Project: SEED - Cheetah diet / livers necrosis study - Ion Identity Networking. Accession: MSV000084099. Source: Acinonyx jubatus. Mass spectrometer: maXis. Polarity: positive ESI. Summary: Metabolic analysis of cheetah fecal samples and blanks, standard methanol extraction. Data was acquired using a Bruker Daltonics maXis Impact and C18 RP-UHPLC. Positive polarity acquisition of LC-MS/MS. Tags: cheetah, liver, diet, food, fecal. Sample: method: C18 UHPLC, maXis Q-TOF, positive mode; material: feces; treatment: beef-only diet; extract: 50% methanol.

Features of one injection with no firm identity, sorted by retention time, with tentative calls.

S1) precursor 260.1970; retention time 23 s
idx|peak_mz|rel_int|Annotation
1|84.0452|8|C4H6NO+
2|84.0818|41|C5H10N+
3|85.0856|5|
4|86.0961|14|C5H12N+
5|98.0606|9|C5H8NO+
6|110.0710|5|C5H8N3+
7|120.0813|11|C8H10N+
8|128.0295|7|
9|129.1041|6|
10|130.0516|11|
11|130.0868|9|C6H12NO2+
12|132.1016|8|C6H14NO2+
13|215.1390|100|C10H19N2O3+ (C2H7N lost)
14|216.1426|17|
What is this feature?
Likely formula C12H25N3O3 ([M+H]+, ion C12H26N3O3+).

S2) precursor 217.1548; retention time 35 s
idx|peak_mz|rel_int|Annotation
1|70.0648|20|C4H8N+
2|72.0811|100|C4H10N+
3|73.0860|7|
4|84.0813|24|C5H10N+
5|84.9600|6|
6|112.9917|12|
7|116.0699|24|C5H10NO2+
8|125.0708|9|
9|130.0852|8|
10|131.0018|9|
11|157.0675|5|
12|164.9827|7|
13|169.0636|7|
14|215.1331|7|
Annotation?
Ion formula probably C10H21N2O3+. This spectrum alone may not be enough to confirm it.
Possible structures for C10H20N2O3 [M+H]+ (probability): Valylvaline, CC(C)C(N)C(=O)NC(C(=O)O)C(C)C, p=0.11 | something else, p=0.89

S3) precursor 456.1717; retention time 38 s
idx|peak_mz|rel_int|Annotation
1|88.0426|6|
2|129.1024|18|C6H13N2O+
3|213.1234|10|C10H17N2O3+
4|224.0682|5|
5|226.1161|12|
6|231.1354|6|C13H20NaO2+
7|258.1463|10|C14H21NNaO2+
8|279.1800|13|C12H24N4NaO2+
9|280.1865|6|
10|345.1500|5|
11|390.2100|26|
12|391.2190|5|C17H30N5NaO4+•
13|456.1724|100|C17H31N5NaO4S2+ (precursor)
What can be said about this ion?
Likely formula C17H31N5O4S2 ([M+Na]+, ion C17H31N5NaO4S2+). Another ion of the same compound would help confirm this.
